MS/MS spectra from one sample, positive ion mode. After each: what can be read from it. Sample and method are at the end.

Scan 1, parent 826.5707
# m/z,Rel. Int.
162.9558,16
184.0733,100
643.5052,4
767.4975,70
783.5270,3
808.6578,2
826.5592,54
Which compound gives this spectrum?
Losses from the precursor: C3H9N to 767.4975. Likely the lipid PC 36:1 (C44H86NO8P, [M+K]+). This ion alone may not settle the call. tR 484 s. Collision energy 23.

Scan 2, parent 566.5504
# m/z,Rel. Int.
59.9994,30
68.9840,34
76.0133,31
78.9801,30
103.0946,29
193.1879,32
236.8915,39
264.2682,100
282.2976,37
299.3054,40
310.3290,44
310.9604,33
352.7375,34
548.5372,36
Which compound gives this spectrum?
A weak lead: Cer 36:1;O2, C36H71NO3, [M+H]+. Some main peaks are unassigned, so the spectrum may be mixed. tR 474 s. Collision energy 23.

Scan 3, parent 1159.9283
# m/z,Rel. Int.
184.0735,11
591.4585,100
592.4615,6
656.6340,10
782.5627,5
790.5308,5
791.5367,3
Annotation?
The ion is C68H128NaO12+. This ion alone may not settle the call. tR 472 s. Collision energy 23.

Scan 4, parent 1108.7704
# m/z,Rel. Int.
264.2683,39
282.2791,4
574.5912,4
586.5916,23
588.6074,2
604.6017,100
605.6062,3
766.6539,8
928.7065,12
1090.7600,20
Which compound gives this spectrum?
Losses from the precursor: H2O to 1090.7600, C6H12O6 to 928.7065. Assigned ions: 1090.7600 C58H108NO17+, 264.2683 C18H34N+. The ion is C58H110NO18+. Some main peaks are unassigned, so the spectrum may be mixed. tR 461 s. Collision energy 23.

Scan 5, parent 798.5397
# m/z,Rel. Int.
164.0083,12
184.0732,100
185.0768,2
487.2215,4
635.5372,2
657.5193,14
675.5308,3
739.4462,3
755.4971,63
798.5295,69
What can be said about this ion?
Fragments: 755.4971 C43H73NaO7P+, 164.0083 C2H8NNaO4P+. Tentative composition C45H78NNaO7P+. tR 470 s. Collision energy 23.

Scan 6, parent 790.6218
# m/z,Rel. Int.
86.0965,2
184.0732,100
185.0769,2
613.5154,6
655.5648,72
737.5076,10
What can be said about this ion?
Likely the lipid PC 36:1 (C44H86NO8P, [M+H]+). What was isolated is the M+2 isotope of that ion. tR 478 s. Collision energy 23.

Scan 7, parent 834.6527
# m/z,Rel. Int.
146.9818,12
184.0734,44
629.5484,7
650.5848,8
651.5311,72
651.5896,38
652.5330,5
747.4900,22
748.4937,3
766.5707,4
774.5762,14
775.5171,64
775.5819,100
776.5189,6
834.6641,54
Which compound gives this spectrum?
The ion is C47H91N2NaO6P+. What was isolated is the M+1 isotope of that ion. The spectrum may be mixed. tR 481 s. Collision energy 23.

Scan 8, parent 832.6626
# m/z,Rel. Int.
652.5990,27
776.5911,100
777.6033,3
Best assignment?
Losses from the precursor: C6H12O6 to 652.5990. The ion is C48H91NNaO8+. This ion alone may not settle the call. Some main peaks are unassigned, so the spectrum may be mixed. tR 497 s. Collision energy 23.

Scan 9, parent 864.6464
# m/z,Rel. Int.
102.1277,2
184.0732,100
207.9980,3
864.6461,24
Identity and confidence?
Ion C50H91NO8P+, likely [M+H]+ of C50H90NO8P; structure open. tR 497 s. Collision energy 23.

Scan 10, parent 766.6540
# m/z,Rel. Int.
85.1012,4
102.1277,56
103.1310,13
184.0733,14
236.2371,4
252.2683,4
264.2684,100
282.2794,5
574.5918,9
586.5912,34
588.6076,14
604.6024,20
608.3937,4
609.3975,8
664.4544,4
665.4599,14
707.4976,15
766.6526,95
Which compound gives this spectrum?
Losses from the precursor: C6H12O6 to 586.5912. Assigned ions: 604.6024 C40H78NO2+, 586.5912 C40H76NO+, 264.2684 C18H34N+, 102.1277 C6H16N+. Likely the lipid HexCer 40:1;O2 (C46H89NO8, [M+H-H2O]+). The spectrum may be mixed. tR 492 s. Collision energy 23.

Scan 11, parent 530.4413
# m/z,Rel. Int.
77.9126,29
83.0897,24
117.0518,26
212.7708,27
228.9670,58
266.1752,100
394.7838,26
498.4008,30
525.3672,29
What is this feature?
The ion is C30H60NO6+. This scan alone may not settle the call. Some main peaks are unassigned, so the spectrum may be mixed. tR 486 s. Collision energy 23.

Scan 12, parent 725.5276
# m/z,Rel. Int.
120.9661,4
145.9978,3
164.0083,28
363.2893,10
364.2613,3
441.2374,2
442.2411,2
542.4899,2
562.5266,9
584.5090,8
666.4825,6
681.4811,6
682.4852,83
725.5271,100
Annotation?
The ion is C39H76NNaO7P+. What was isolated is the M+1 isotope of that ion. tR 464 s. Collision energy 23.

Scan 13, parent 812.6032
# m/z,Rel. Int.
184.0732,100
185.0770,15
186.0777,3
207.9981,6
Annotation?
Likely the lipid PC 38:4 (C46H84NO8P, [M+H]+). What was isolated is the M+2 isotope of that ion. The spectrum may be mixed. tR 465 s. Collision energy 23.

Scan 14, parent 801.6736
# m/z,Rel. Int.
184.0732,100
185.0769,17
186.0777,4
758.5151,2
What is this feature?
Likely the lipid SM 41:2;O2 (C46H91N2O6P, [M+H]+). What was isolated is the M+2 isotope of that ion. tR 487 s. Collision energy 23.

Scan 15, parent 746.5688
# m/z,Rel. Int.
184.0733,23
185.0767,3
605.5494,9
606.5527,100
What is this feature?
Fragment formulas: 605.5494 C39H73O4+, 184.0733 C5H15NO4P+. The ion is C41H81NO8P+. tR 472 s. Collision energy 23.

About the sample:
Organism: Homo sapiens
MS platform: Thermo Orbitrap Exploris 240
Treatment: mock infection
Time: 72 hours post infection
Material: cultured fibroblast cells
Strain: HFF-hTERT fibroblasts
Sample: sample source: Primary human fibroblast cells (HFF); infection status: Uninfected
Project: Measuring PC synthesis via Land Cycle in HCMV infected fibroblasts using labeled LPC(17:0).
